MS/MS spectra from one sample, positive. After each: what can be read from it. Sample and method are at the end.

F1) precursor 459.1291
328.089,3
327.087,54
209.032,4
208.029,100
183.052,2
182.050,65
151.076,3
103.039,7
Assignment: Main product ions: 208.029 C7H6N5OS+, 182.050 C6H8N5S+. [M+H]+ of C16H22N6O8S, probably CSc1nc(NC(=O)NC(C(=O)O)C(C)O)c2ncn(C3OC(CO)C(O)C3O)c2n1. Class: Purine nucleosides. Estimated probability 0.74. Eluted at 2.5 min.
Possible structures for C16H22N6O8S [M+H]+ (probability): 74% CSc1nc(NC(=O)NC(C(=O)O)C(C)O)c2ncn(C3OC(CO)C(O)C3O)c2n1; 26% other

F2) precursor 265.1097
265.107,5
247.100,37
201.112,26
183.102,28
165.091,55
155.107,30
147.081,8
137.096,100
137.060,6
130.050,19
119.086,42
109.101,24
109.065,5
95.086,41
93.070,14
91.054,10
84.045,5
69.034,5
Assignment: Candidate ion formulas, none certain: C11H21O5S+, score 0.76; C14H18ClN2O+, score 0.24. The first would be C11H20O5S as [M+H]+. Neutral losses: H2O to 247.100. Small ions: 137.096 C9H13O+, 119.086 C9H11+, 95.086 C7H11+. Eluted at 2.6 min.

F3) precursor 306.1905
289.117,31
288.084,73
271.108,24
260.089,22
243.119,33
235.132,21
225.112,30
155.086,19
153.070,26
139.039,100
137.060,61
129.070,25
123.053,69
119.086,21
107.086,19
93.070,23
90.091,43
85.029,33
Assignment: Best ion formula, uncertain: C14H28NO6+. Another ion of the same compound would help confirm this. Estimated probability 0.57. Eluted at 2.6 min.

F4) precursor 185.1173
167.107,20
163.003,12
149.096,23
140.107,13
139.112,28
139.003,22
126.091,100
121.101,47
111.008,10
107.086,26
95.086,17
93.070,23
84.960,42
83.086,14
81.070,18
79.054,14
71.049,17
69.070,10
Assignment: Fragment formulas: 139.112 C9H15O+, 121.101 C9H13+. Best ion formula, uncertain: C10H17O3+. Estimated probability 0.56. Eluted at 2.6 min.

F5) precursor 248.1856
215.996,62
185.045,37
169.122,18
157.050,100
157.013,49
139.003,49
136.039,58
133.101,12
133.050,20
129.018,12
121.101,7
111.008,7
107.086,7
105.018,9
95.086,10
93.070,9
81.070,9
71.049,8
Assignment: Best ion formula, uncertain: C12H26NO4+. This scan alone may not settle the call. Some main peaks are unassigned, so the spectrum may be mixed. Eluted at 2.6 min.

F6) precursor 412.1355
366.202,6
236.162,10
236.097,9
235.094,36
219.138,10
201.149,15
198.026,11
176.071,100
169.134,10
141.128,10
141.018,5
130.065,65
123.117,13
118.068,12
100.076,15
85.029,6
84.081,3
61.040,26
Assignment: Candidate ion formulas, none certain: C18H26N3O4S2+, score 0.23. Small ions: 130.065 C9H8N+, 123.117 C9H15+, 100.076 C5H10NO+. Eluted at 2.6 min.

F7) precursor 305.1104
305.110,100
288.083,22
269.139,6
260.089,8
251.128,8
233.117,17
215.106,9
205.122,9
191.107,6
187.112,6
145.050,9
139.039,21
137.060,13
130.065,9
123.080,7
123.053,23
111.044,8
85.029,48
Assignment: Peaks explained: 288.083 C13H15NNaO5+, 139.039 C7H7O3+, 123.053 C4H8N2NaO+, 85.029 C4H5O2+. C13H18N2NaO5+; most likely C13H18N2O5 as [M+Na]+. No structure assigned. Class: Carboxylic acids and derivatives. Estimated probability 0.75. Eluted at 2.6 min.

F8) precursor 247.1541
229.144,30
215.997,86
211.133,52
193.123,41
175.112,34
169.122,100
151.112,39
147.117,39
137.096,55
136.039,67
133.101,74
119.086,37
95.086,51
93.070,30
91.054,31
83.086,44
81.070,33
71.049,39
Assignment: Neutral losses: H2O to 229.144, 2 H2O to 211.133, 3 H2O to 193.123. Small ions: 169.122 C10H17O2+, 95.086 C7H11+, 83.086 C6H11+. Eluted at 2.6 min.

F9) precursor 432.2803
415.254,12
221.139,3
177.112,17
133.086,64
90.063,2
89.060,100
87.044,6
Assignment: Fragment formulas: 133.086 C6H13O3+, 89.060 C4H9O2+. [M+NH4]+ of C18H38O10, probably Nonaethylene glycol, OCCOCCOCCOCCOCCOCCOCCOCCOCCO. Class: Organooxygen compounds. Estimated probability 0.88. Eluted at 2.6 min.
Possible structures for C18H38O10 [M+NH4]+ (probability): 88% Nonaethylene glycol, OCCOCCOCCOCCOCCOCCOCCOCCOCCO; 12% other

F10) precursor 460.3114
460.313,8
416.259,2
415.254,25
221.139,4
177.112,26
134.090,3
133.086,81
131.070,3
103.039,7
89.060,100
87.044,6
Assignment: Fragment formulas: 177.112 C8H17O4+, 133.086 C6H13O3+, 89.060 C4H9O2+. [M+NH4]+ of C20H42O10; best candidate, uncertain: PEG-10EO, CCOCCOCCOCCOCCOCCOCCOCCOCCOCCO. Class: Organooxygen compounds. Estimated probability 0.55. Eluted at 2.6 min.
Possible structures for C20H42O10 [M+NH4]+ (probability): 55% PEG-10EO, CCOCCOCCOCCOCCOCCOCCOCCOCCOCCO; 45% other

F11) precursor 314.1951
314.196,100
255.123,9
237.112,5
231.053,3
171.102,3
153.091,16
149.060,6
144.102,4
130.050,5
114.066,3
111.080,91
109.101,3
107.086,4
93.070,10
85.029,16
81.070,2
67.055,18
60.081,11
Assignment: Best ion formula, uncertain: C16H28NO5+. This scan alone may not settle the call. Estimated probability 0.66. Eluted at 2.6 min.

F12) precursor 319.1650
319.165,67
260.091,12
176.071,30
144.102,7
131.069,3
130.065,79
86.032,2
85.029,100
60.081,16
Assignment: Peaks explained: 260.091 C14H14NO4+, 176.071 C10H10NO2+, 144.102 C7H14NO2+, 130.065 C9H8N+, 85.029 C4H5O2+, 60.081 C3H10N+. [M+H]+ of C17H22N2O4, probably C[N+](C)(C)CC(CC(=O)[O-])OC(=O)Cc1c[nH]c2ccccc12. Estimated probability 0.72. Eluted at 2.6 min.
Possible structures for C17H22N2O4 [M+H]+ (probability): 72% C[N+](C)(C)CC(CC(=O)[O-])OC(=O)Cc1c[nH]c2ccccc12; 28% other

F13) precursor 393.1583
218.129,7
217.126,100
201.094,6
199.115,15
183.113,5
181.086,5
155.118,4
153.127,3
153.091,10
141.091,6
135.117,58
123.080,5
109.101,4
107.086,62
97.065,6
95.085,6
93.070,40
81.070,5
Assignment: Candidate ion formulas, none certain: C18H25N4O4S+, score 0.42; C17H29O8S+, score 0.12. Neutral losses: C6H8O6 to 217.126. Small ions: 135.117 C10H15+, 107.086 C8H11+, 93.070 C7H9+. Eluted at 2.6 min.

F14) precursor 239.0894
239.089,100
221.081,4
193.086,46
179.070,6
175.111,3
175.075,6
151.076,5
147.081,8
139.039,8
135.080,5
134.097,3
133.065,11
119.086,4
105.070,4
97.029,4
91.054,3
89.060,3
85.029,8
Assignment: The ion is C10H16NaO5+. Another ion of the same compound would help confirm this. Eluted at 2.7 min.

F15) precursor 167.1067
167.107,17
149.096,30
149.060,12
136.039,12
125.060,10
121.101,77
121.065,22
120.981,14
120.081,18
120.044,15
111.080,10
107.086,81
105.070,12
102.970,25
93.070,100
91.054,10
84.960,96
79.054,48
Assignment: Neutral losses: H2O to 149.096, CH2O2 to 121.101, C2H6O to 121.065, C2H4O2 to 107.086. Small ions: 121.101 C9H13+, 107.086 C8H11+, 93.070 C7H9+. Eluted at 2.7 min.

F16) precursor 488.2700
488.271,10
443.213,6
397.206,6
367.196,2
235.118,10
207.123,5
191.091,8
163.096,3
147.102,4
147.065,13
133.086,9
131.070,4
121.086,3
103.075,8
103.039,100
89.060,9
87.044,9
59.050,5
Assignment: Fragment formulas: 235.118 C10H19O6+, 147.065 C6H11O4+, 103.039 C4H7O3+, 89.060 C4H9O2+. C20H42NO12+; most likely C20H38O12 as [M+NH4]+. No structure assigned. Class: Carboxylic acids and derivatives. Estimated probability 0.90. Eluted at 2.7 min.
Possible structures for C20H38O12 [M+NH4]+ (probability): 15% CCOC(=O)COCCOCCOCCOCCOCCOCCOCCOCC(=O)O (in silico); 13% COC(=O)CCOCCOCCOCCOCCOCCOCCOCCOCC(=O)O; 4% COC(=O)COCCOCCOCCOCCOCCOCCOCCOCC(=O)OC; 3% CC(=O)OCCOCCOCCOCCOCCOCCOCCOCCOCC(=O)O; 65% other

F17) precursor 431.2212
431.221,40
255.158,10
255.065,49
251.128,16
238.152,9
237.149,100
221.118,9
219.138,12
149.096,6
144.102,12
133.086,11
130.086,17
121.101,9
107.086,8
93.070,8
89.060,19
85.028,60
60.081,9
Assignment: Candidate ion formulas, none certain: C20H35N2O6S+, score 0.23. Small ions: 130.086 C6H12NO2+, 89.060 C4H9O2+, 85.028 C4H5O2+. Eluted at 2.7 min.

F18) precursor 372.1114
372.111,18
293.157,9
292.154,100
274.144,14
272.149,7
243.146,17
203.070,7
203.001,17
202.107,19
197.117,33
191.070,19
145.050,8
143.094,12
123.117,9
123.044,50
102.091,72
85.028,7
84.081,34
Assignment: Peaks explained: 292.154 C16H22NO4+, 123.044 C7H7O2+, 102.091 C5H12NO+, 84.081 C5H10N+. C16H22NO7S+; most likely C16H21NO7S as [M+H]+. No structure assigned. Estimated probability 0.75. Eluted at 2.7 min.
Possible structures for C16H21NO7S [M+H]+ (probability): 40% O=C(CCC=Cc1ccc(O)c(OS(=O)(=O)O)c1)N1CCC(O)CC1; 60% other

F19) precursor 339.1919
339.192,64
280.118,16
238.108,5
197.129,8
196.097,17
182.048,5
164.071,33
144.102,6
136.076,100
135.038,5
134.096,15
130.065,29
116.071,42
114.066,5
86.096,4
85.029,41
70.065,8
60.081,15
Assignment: Candidate ion formulas, none certain: C17H27N2O5+, score 0.31. Neutral losses: C3H9N to 280.118. Small ions: 136.076 C8H10NO+, 116.071 C5H10NO2+, 85.029 C4H5O2+. Eluted at 2.7 min.

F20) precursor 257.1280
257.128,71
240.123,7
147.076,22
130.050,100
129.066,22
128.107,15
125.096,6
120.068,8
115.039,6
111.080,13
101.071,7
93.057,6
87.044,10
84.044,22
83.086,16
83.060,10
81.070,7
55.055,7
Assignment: Peaks explained: 129.066 C5H9N2O2+, 111.080 C7H11O+, 87.044 C4H7O2+, 84.044 C4H6NO+, 83.086 C6H11+, 83.060 C4H7N2+. Best ion formula, uncertain: C15H17N2O2+. Eluted at 2.7 min.

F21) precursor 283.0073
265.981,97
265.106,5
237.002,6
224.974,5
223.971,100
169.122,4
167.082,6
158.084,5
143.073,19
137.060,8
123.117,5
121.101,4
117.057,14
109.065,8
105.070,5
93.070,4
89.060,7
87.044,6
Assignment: Main product ions: 265.981 C11H9BrNO2+, 223.971 C9H7BrNO+. [M+H]+ of C11H11BrN2O2; a weak lead is 5-Bromo-tryptophan, NC(Cc1c[nH]c2ccc(Br)cc12)C(=O)O or something close to it. Class: Indoles and derivatives. Estimated probability 0.51. Eluted at 2.7 min.
Possible structures for C11H11BrN2O2 [M+H]+ (probability): 22% 5-Bromo-tryptophan, NC(Cc1c[nH]c2ccc(Br)cc12)C(=O)O; 18% 2-amino-3-(6-bromo-1H-indol-3-yl)propanoic acid, NC(Cc1c[nH]c2cc(Br)ccc12)C(=O)O; 60% other

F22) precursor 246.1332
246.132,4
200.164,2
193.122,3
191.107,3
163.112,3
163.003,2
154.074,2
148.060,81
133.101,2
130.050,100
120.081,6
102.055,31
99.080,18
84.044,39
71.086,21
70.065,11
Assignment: Fragments: 148.060 C5H10NO4+, 130.050 C5H8NO3+. [M+H]+ of C11H19NO5; best candidate, uncertain: Glu-C6:0, CCCCCC(=O)NC(CCC(=O)O)C(=O)O. Class: Carboxylic acids and derivatives. Estimated probability 0.57. Eluted at 2.7 min.
Possible structures for C11H19NO5 [M+H]+ (probability): 57% Glu-C6:0, CCCCCC(=O)NC(CCC(=O)O)C(=O)O; 43% other

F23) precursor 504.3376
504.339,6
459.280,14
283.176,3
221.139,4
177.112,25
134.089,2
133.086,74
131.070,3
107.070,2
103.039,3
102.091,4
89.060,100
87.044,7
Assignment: Main product ions: 177.112 C8H17O4+, 133.086 C6H13O3+, 89.060 C4H9O2+. [M+NH4]+ of C22H46O11; best candidate, uncertain: CCOCCOCCOCCOCCOCCOCCOCCOCCOCCOCCO. Class: Organooxygen compounds. Estimated probability 0.64. Eluted at 2.8 min.
Possible structures for C22H46O11 [M+NH4]+ (probability): 64% CCOCCOCCOCCOCCOCCOCCOCCOCCOCCOCCO; 3% OCCOCCOCCOCCOCCCCOCCOCCOCCOCCOCCO; 33% other

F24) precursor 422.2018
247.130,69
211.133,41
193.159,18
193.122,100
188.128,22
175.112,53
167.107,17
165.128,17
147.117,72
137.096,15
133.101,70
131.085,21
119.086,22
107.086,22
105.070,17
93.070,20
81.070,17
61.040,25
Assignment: Peaks explained: 193.122 C12H17O2+, 147.117 C11H15+, 133.101 C10H13+. Best ion formula, uncertain: C18H32NO10+. Estimated probability 0.81. Eluted at 2.8 min.

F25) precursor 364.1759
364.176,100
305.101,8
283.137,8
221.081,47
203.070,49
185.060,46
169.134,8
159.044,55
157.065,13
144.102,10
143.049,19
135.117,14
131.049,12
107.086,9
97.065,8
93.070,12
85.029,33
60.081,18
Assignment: Assigned ions: 221.081 C12H13O4+, 203.070 C12H11O3+, 185.060 C12H9O2+, 159.044 C10H7O2+, 143.049 C10H7O+, 85.029 C4H5O2+. Best ion formula, uncertain: C19H26NO6+. Estimated probability 0.67. Eluted at 2.8 min.
Possible structures for C19H25NO6 [M+H]+ (probability): 17% C[N+](C)(C)CC(CC(=O)[O-])OC(=O)CCCC1OC(=O)c2ccccc21 (in silico); 83% other

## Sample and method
Species: Homo sapiens
Mass spectrometer: Q Exactive
Method: C18 RP-UHPLC, positive mode, Q Exactive
Material: urine
Project: IIN - Seed Urine Data
Keywords: Urine, Diabetes, Human
MassIVE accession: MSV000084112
